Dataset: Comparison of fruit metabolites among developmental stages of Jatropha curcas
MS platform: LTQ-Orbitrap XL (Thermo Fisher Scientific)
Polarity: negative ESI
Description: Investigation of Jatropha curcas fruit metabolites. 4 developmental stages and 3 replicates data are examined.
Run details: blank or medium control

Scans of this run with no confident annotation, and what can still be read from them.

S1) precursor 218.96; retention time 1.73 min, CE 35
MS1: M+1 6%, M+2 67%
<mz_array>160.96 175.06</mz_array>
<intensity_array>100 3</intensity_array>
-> Composition C8H5Cl2O3-; not identified further.

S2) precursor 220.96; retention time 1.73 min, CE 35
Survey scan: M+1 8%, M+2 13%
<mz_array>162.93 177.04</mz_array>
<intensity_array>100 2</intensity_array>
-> Composition C8H5Cl2O3-; not identified further. The selected precursor is its M+2 isotope peak.

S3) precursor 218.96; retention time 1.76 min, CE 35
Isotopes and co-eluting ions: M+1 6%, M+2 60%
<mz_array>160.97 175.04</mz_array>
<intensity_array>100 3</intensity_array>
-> Tentative composition C8H5Cl2O3-.

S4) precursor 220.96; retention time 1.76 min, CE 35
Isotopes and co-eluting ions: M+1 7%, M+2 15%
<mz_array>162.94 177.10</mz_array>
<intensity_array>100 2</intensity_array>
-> [M-H]- of C8H6Cl2O3; best candidate, uncertain: 2,4-Dichlorophenoxyacetic acid, O=C(O)COc1ccc(Cl)cc1Cl. Likely class: Benzene and substituted derivatives. The selected precursor is its M+2 isotope peak. (p = 0.60)

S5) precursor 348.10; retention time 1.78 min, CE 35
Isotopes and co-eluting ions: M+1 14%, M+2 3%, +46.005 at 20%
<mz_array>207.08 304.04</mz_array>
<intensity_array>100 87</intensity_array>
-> Tentative composition C16H18N3O4S-. This scan alone may not settle the call.

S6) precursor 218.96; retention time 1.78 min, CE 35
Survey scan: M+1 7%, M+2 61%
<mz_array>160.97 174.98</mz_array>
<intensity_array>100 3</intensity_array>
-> Composition C8H5Cl2O3-; not identified further. This scan alone may not settle the call.

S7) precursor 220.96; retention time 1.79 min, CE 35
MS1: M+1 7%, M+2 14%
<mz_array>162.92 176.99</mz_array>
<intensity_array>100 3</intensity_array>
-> Tentative composition C8H5Cl2O3-. The selected precursor is its M+2 isotope peak.

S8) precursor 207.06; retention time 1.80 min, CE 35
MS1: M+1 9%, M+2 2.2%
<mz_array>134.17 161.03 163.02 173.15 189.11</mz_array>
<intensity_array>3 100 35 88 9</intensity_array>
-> Tentative composition C10H11N2OS-. Possibly formed in the source.

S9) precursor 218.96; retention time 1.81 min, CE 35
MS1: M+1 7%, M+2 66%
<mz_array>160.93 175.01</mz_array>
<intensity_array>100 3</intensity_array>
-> Tentative composition C8H5Cl2O3-.

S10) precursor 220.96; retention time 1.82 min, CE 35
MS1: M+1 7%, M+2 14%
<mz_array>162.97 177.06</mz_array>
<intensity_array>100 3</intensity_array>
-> Tentative composition C8H5Cl2O3-. The selected precursor is its M+2 isotope peak.

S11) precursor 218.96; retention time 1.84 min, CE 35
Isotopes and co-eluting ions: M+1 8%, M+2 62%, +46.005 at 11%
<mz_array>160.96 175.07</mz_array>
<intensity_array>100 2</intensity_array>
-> [M-H]- of C8H6Cl2O3, probably 2,4-Dichlorophenoxyacetic acid, O=C(O)COc1ccc(Cl)cc1Cl. Likely class: Benzene and substituted derivatives. (p = 0.74).
Possible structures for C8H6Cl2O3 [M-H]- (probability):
- 2,4-Dichlorophenoxyacetic acid, O=C(O)COc1ccc(Cl)cc1Cl: 0.74
- other: 0.26

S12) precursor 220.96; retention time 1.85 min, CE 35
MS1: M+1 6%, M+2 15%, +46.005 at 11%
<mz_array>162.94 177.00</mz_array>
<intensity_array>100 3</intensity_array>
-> [M-H]- of C8H6Cl2O3; best candidate, uncertain: 2,4-Dichlorophenoxyacetic acid, O=C(O)COc1ccc(Cl)cc1Cl. Likely class: Benzene and substituted derivatives. The selected precursor is its M+2 isotope peak. (p = 0.59)

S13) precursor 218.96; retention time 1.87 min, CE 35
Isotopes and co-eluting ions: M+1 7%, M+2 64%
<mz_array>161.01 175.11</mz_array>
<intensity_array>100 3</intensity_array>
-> Composition C8H5Cl2O3-; not identified further. This scan alone may not settle the call.

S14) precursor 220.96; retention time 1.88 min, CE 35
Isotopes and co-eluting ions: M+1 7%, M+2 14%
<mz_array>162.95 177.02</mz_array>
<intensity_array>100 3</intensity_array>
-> Tentative composition C8H5Cl2O3-. The selected precursor is its M+2 isotope peak.

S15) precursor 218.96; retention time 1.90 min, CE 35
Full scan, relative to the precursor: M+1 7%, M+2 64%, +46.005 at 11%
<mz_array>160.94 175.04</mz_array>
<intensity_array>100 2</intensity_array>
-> Composition C8H5Cl2O3-; not identified further. This scan alone may not settle the call.
